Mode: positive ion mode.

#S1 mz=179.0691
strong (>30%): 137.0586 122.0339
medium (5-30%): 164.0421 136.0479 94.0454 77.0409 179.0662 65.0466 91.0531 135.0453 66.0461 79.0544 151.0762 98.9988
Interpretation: Mass differences fit C2H2O to 137.0586. By mass alone: 79.0544 C6H7+. No confident formula. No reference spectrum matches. RT 13.0 min.

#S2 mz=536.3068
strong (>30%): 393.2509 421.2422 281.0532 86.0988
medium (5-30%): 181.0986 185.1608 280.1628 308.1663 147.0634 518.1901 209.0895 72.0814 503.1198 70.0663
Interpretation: Fragments: 393.2509 C20H33N4O4+, 281.0532 C10H9N4O6+. Ion C26H42N5O7+, likely [M+H]+ of C26H41N5O7; structure open. Likely class: Polypeptides. RT 13.0 min.
Chance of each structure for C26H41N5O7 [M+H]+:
  CCC(C)C(NC(=O)C(NC(=O)C1CCCN1C(=O)C1CCC(=O)N1)C(C)C)C(=O)N1CCCC1C(=O)O (in silico) 0.11
  none of these 0.89

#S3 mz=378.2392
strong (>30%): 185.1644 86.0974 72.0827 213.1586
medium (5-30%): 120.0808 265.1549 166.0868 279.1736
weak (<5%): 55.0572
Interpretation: Main product ions: 265.1549 C14H21N2O3+, 185.1644 C10H21N2O+, 120.0808 C8H10N+, 86.0974 C5H12N+. Tentatively Ile-Val-Phe, CCC(C)C(N)C(=O)NC(C(=O)NC(Cc1ccccc1)C(=O)O)C(C)C or a related isomer (C20H31N3O4, [M+H]+). Likely class: Polypeptides. RT 13.2 min.
Chance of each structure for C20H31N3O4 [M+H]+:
  Ile-Val-Phe, CCC(C)C(N)C(=O)NC(C(=O)NC(Cc1ccccc1)C(=O)O)C(C)C 0.26
  Leu-Val-Phe, CC(C)CC(N)C(=O)NC(C(=O)NC(Cc1ccccc1)C(=O)O)C(C)C 0.04
  Val-Ile-Phe, CCC(C)C(NC(=O)C(N)C(C)C)C(=O)NC(Cc1ccccc1)C(=O)O 0.03
  none of these 0.67

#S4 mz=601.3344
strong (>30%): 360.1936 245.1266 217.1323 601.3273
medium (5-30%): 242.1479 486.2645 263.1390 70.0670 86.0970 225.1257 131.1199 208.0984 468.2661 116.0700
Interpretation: By mass alone: 116.0700 C5H10NO2+, 86.0970 C5H12N+. No confident formula. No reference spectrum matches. RT 12.9 min.

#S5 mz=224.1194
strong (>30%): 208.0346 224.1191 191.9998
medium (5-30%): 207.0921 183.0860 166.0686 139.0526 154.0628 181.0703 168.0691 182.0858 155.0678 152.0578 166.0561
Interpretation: Best ion formula, uncertain: C14H14N3+. Some main peaks are unassigned, so the spectrum may be mixed. RT 13.3 min.

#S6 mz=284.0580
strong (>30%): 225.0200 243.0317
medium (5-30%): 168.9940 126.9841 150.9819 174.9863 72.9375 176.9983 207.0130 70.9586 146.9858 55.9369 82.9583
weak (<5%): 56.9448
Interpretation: Candidate ion formulas, none certain: C10H13F3NO3S+ 0.31. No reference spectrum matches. RT 13.2 min.

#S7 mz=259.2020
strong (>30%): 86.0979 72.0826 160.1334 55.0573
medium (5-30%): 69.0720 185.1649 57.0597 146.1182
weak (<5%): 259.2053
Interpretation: The ion is C13H27N2O3+. Possibly formed in the source. RT 13.2 min.

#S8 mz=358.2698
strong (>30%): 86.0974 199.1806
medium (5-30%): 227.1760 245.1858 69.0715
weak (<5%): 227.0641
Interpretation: Main product ions: 245.1858 C12H25N2O3+, 227.1760 C12H23N2O2+, 199.1806 C11H23N2O+, 86.0974 C5H12N+. Ion C18H36N3O4+, likely [M+H]+ of C18H35N3O4; structure open. RT 13.1 min.
Chance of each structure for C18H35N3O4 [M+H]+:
  Leu-leu-leu, CC(C)CC(N)C(=O)NC(CC(C)C)C(=O)NC(CC(C)C)C(=O)O 0.15
  Ile-Ile-Ile, CCC(C)C(N)C(=O)NC(C(=O)NC(C(=O)O)C(C)CC)C(C)CC 0.04
  none of these 0.81

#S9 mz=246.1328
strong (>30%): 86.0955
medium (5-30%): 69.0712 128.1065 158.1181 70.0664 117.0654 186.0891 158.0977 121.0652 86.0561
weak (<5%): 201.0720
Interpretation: Candidate ion formulas, none certain: C11H20NO5+ 0.75. The first would be C11H19NO5 as [M+H]+. If C11H20NO5+: peaks explained: 158.1181 C8H16NO2+, 128.1065 C7H14NO+, 86.0955 C5H12N+, 69.0712 C5H9+. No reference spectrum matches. RT 12.9 min.

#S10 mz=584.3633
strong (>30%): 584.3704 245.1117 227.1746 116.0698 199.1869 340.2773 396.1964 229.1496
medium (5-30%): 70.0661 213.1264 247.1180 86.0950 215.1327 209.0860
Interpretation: Ion C28H50N5O8+, likely [M+H]+ of C28H49N5O8; structure open. This scan alone may not settle the call. RT 13.1 min.

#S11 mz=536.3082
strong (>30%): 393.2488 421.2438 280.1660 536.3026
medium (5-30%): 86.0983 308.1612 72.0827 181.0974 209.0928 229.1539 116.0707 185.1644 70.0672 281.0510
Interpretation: Peaks explained: 421.2438 C21H33N4O5+, 393.2488 C20H33N4O4+, 308.1612 C15H22N3O4+, 280.1660 C14H22N3O3+, 209.0928 C10H13N2O3+, 181.0974 C9H13N2O2+. Ion C26H42N5O7+, likely [M+H]+ of C26H41N5O7; structure open. Likely class: Polypeptides. RT 13.3 min.
Chance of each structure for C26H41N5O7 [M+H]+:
  CCC(C)C(NC(=O)C(NC(=O)C1CCCN1C(=O)C1CCC(=O)N1)C(C)C)C(=O)N1CCCC1C(=O)O (in silico) 0.11
  none of these 0.89

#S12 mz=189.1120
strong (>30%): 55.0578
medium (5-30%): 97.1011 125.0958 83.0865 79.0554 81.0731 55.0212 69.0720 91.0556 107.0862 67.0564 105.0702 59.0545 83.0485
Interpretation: Mass differences fit CH2O2 + H2O to 125.0958. Fragments: 125.0958 C8H13O+, 97.1011 C7H13+. Ion C9H17O4+, likely [M+H]+ of C9H16O4; structure open. Some main peaks are unassigned, so the spectrum may be mixed. RT 13.1 min.

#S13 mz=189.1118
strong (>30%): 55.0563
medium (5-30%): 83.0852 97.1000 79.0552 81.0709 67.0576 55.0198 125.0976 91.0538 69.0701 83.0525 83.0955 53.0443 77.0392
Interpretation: The ion is C9H17O4+. This ion alone may not settle the call. Some main peaks are unassigned, so the spectrum may be mixed. RT 13.2 min.

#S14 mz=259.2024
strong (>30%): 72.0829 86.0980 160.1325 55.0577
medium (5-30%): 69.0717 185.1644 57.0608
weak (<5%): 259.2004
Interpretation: The ion is C13H27N2O3+. Possibly formed in the source. Some main peaks are unassigned, so the spectrum may be mixed. RT 13.3 min.

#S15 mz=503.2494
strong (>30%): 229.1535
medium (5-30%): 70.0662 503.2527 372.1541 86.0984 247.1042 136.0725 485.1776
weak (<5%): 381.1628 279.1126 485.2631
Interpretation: The ion is C25H35N4O7+. This scan alone may not settle the call. RT 12.9 min.

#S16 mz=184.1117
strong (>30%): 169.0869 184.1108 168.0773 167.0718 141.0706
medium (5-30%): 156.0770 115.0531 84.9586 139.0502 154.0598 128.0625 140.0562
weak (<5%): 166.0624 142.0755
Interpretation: By mass alone: 141.0706 C11H9+. No confident formula. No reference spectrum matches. RT 12.9 min.

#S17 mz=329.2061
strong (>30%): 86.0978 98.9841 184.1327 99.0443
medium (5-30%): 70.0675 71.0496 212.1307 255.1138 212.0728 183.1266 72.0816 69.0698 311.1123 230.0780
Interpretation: By mass alone: 72.0816 C4H10N+, 69.0698 C5H9+. No confident formula. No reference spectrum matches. RT 13.2 min.

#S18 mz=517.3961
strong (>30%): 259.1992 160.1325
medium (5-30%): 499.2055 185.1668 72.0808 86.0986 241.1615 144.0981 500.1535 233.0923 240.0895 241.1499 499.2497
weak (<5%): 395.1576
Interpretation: Best ion formula, uncertain: C26H53N4O6+. This ion alone may not settle the call. RT 13.3 min.

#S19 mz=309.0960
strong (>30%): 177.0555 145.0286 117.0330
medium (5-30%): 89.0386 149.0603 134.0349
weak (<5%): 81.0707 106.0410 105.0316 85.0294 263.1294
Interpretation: Mass differences fit C5H8O4 to 177.0555. Main product ions: 177.0555 C10H9O3+, 145.0286 C9H5O2+. Ion C15H17O7+, likely [M+H]+ of C15H16O7; structure open. Likely class: Cinnamic acids and derivatives. RT 12.9 min.

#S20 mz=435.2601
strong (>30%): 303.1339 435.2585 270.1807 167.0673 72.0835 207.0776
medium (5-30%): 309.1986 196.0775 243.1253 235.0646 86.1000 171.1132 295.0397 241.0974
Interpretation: Main product ions: 303.1339 C16H19N2O4+, 270.1807 C13H24N3O3+, 207.0776 C10H11N2O3+, 167.0673 C4H11N2O5+. Best ion formula, uncertain: C22H35N4O5+. RT 13.2 min.

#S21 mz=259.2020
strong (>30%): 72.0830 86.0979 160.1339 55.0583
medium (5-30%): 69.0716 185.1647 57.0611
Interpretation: The ion is C13H27N2O3+. Possibly formed in the source. RT 13.3 min.

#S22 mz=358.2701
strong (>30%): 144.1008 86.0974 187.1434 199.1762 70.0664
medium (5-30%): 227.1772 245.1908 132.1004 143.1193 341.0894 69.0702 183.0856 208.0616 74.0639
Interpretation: The ion is C18H36N3O4+. This scan alone may not settle the call. RT 13.0 min.

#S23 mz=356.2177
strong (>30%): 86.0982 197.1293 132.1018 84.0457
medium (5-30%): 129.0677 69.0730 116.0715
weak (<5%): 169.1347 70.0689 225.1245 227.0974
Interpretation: Main product ions: 197.1293 C10H17N2O2+, 132.1018 C6H14NO2+, 116.0715 C5H10NO2+, 84.0457 C4H6NO+. The ion is C17H30N3O5+. RT 13.0 min.

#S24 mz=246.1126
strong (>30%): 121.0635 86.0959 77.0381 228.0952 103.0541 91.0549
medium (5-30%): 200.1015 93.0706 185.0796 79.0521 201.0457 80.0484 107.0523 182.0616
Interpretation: Best ion formula, uncertain: C14H16NO3+. RT 13.2 min.

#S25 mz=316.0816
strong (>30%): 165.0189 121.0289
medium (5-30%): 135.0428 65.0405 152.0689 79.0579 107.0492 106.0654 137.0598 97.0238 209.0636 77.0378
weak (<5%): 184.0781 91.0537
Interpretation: Assigned ions: 165.0189 C8H5O4+, 137.0598 C8H9O2+, 121.0289 C7H5O2+, 107.0492 C7H7O+, 106.0654 C7H8N+, 77.0378 C6H5+. Ion C16H14NO6+, likely [M+H]+ of C16H13NO6; structure open. RT 13.0 min.

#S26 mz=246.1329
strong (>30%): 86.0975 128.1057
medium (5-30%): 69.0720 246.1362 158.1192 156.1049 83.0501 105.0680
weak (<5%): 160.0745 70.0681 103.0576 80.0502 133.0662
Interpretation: By mass alone: 86.0975 C5H12N+, 83.0501 C5H7O+. No confident formula. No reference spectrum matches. RT 13.0 min.

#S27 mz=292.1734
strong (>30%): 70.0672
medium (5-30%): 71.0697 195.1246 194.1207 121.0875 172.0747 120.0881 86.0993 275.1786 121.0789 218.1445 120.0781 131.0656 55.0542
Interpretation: The ion is C16H23N2O3+. What was isolated is the M+1 isotope of that ion. RT 13.0 min.

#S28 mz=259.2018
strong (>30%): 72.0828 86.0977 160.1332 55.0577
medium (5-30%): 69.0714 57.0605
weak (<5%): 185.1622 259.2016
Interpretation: The ion is C13H27N2O3+. Possibly formed in the source. RT 13.3 min.

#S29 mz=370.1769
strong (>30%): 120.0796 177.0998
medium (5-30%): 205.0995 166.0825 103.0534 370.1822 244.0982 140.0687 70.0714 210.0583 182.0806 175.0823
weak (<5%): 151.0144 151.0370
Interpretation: Main product ions: 244.0982 C14H14NO3+, 166.0825 C4H12N3O4+, 103.0534 C8H7+. Likely Phe-Gly-Phe, NC(Cc1ccccc1)C(=O)NCC(=O)NC(Cc1ccccc1)C(=O)O or a close isomer (C20H23N3O4, [M+H]+). RT 13.3 min.
Chance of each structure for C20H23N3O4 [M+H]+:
  Phe-Gly-Phe, NC(Cc1ccccc1)C(=O)NCC(=O)NC(Cc1ccccc1)C(=O)O 0.73
  none of these 0.27

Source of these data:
Source given for the study: vinegar
Mass spectrometer: Agilent 5977B,  TripleTOF5600
Material: commercial vinegar
Study: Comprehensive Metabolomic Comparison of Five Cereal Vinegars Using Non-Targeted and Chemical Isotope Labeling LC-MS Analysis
